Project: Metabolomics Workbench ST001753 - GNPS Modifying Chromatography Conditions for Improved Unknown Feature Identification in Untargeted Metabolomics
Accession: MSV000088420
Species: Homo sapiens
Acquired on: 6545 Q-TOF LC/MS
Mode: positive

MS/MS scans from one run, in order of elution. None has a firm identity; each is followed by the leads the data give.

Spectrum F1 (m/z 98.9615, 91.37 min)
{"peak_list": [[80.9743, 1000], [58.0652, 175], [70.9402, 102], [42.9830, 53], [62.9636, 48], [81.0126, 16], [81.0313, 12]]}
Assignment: Likely inorganic or metal-containing ion.

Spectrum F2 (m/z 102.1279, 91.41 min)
{"peak_list": [[58.0658, 1000, "C3H8N+ loss of C3H8"], [74.0968, 676, "C4H12N+ loss of C2H4"], [46.0656, 644, "C2H8N+ loss of C4H8"], [102.1278, 516, "precursor"], [72.0810, 304, "C4H10N+ loss of C2H6"], [44.0504, 188, "C2H6N+ loss of C4H10"], [41.0388, 112, "C3H5+ loss of C3H11N"], [45.0343, 60], [43.0549, 58, "C3H7+ loss of C3H9N"], [46.0294, 32], [57.0694, 29], [73.0899, 29], [73.9571, 20], [60.0801, 20], [87.0662, 19], [72.9365, 15], [73.9369, 15], [57.9352, 14], [74.0609, 12], [71.9504, 10]]}
Assignment: [M+H]+ of C6H15N; a weak lead is Triethylamine, CCN(CC)CC or something close to it. Class: Organonitrogen compounds.
Possible structures for C6H15N [M+H]+ (probability): Triethylamine, CCN(CC)CC: 47%; not listed: 53%

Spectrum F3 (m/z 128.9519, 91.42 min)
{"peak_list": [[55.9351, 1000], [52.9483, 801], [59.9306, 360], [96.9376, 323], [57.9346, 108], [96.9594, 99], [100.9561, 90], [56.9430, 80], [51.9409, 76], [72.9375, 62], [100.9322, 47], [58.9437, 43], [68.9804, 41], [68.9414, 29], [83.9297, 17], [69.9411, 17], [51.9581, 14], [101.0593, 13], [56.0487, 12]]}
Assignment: Likely inorganic or metal-containing ion.

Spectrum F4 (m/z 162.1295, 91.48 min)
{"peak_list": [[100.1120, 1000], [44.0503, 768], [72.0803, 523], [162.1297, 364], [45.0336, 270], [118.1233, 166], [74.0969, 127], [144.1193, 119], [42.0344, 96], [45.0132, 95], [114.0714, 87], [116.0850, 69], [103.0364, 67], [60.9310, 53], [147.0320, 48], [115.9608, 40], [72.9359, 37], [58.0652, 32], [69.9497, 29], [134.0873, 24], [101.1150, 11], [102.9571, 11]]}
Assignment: Neutral losses: H2O to 144.1193. Fragments with one fitting formula: 100.1120 C6H14N+, 72.0803 C4H10N+, 44.0503 C2H6N+, 42.0344 C2H4N+.

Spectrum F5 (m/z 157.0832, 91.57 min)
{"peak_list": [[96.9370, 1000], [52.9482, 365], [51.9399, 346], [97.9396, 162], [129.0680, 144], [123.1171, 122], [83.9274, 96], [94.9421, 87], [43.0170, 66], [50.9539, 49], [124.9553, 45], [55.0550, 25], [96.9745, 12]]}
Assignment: Likely inorganic or metal-containing ion.

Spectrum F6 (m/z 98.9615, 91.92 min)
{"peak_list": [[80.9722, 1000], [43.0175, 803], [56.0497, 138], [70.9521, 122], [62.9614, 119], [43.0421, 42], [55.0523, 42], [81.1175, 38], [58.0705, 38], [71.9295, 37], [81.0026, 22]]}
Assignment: Likely inorganic or metal-containing ion.

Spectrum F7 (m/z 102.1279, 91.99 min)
{"peak_list": [[58.0656, 1000, "C3H8N+ loss of C3H8"], [74.0968, 721, "C4H12N+ loss of C2H4"], [102.1277, 578, "precursor"], [46.0657, 457, "C2H8N+ loss of C4H8"], [72.0809, 221, "C4H10N+ loss of C2H6"], [44.0504, 197], [57.0716, 61], [46.0276, 56], [41.0389, 54, "C3H5+ loss of C3H11N"], [74.0598, 51], [73.9374, 20], [56.9413, 19], [74.0258, 16], [56.0487, 15], [60.9477, 11], [43.0534, 11], [55.9344, 10]]}
Assignment: [M+H]+ of C6H15N; a weak lead is Triethylamine, CCN(CC)CC or something close to it. Class: Organonitrogen compounds.
Possible structures for C6H15N [M+H]+ (probability): Triethylamine, CCN(CC)CC: 47%; not listed: 53%

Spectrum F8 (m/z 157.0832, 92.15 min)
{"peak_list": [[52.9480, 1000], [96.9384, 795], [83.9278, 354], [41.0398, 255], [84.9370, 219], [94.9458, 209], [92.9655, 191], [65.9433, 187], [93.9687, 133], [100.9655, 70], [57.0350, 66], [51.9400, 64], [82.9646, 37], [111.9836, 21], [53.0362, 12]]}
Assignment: Likely inorganic or metal-containing ion.

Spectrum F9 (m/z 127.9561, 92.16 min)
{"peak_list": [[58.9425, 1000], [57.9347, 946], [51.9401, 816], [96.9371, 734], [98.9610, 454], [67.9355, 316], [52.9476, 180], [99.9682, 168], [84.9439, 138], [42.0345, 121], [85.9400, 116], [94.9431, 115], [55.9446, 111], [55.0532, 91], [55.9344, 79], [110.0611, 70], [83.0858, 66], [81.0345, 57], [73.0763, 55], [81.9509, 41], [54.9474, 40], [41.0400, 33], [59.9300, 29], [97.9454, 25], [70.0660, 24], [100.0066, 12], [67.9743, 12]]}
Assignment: Likely inorganic or metal-containing ion.

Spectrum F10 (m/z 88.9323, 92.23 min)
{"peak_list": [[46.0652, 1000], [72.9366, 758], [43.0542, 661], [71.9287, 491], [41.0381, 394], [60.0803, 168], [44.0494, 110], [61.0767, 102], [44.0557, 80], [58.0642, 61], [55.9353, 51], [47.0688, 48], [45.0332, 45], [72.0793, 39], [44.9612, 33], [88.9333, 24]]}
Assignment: Probably not a sample metabolite as such: iron adduct ion, FeHO2+.

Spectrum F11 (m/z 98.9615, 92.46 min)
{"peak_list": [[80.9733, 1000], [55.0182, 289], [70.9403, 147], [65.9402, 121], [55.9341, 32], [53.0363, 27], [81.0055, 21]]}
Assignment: Likely inorganic or metal-containing ion. A better scan would help confirm this.

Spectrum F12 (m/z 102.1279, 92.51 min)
{"peak_list": [[58.0653, 1000, "C3H8N+ loss of C3H8"], [102.1275, 649, "precursor"], [46.0657, 641, "C2H8N+ loss of C4H8"], [74.0966, 589, "C4H12N+ loss of C2H4"], [72.0810, 226, "C4H10N+ loss of C2H6"], [44.0502, 171, "C2H6N+ loss of C4H10"], [46.0289, 163], [41.0390, 74, "C3H5+ loss of C3H11N"], [87.0696, 34], [42.0350, 28], [73.9365, 23], [51.9404, 17], [73.9538, 16], [83.9277, 14], [74.0592, 12], [57.9348, 12], [71.9503, 12], [72.9380, 11], [57.0703, 10]]}
Assignment: [M+H]+ of C6H15N; a weak lead is Triethylamine, CCN(CC)CC or something close to it. Class: Organonitrogen compounds.
Possible structures for C6H15N [M+H]+ (probability): Triethylamine, CCN(CC)CC: 47%; not listed: 53%

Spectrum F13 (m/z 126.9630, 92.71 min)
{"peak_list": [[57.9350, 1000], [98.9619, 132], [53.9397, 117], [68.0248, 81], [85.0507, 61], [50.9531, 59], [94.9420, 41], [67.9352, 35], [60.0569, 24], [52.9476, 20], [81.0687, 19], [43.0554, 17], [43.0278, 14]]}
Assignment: Likely inorganic or metal-containing ion.

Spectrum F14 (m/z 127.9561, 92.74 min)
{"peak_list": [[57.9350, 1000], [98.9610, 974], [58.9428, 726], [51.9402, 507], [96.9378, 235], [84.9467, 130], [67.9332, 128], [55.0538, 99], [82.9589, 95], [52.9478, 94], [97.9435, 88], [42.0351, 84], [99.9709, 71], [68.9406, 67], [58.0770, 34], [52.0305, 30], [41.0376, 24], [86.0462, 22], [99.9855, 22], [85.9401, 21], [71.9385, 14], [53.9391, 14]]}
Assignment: Likely inorganic or metal-containing ion.

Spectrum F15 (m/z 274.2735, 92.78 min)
{"peak_list": [[274.2730, 1000, "precursor"], [57.0695, 152, "C4H9+"], [256.2617, 93, "C16H34NO+ loss of H2O"], [71.0850, 85, "C5H11+"], [88.0754, 73, "C4H10NO+ loss of C12H26O"], [166.8729, 61], [88.9759, 37], [169.8633, 37], [121.8799, 30], [128.8735, 28], [41.0379, 28, "C3H5+"], [173.1308, 25], [243.1076, 22], [112.9659, 22], [207.0273, 21], [85.1034, 19], [165.8692, 16], [44.0564, 14], [148.8764, 11], [164.8718, 11], [51.9377, 10], [229.1865, 9], [99.9852, 8]]}
Assignment: Composition C16H36NO2+; not identified further.
Possible structures (probability): Palmitic acid, CCCCCCCCCCCCCCCC(=O)O as [M+NH4]+: 23%; Lauryldiethanolamine, CCCCCCCCCCCCN(CCO)CCO as [M+H]+: 10%; not listed: 67%
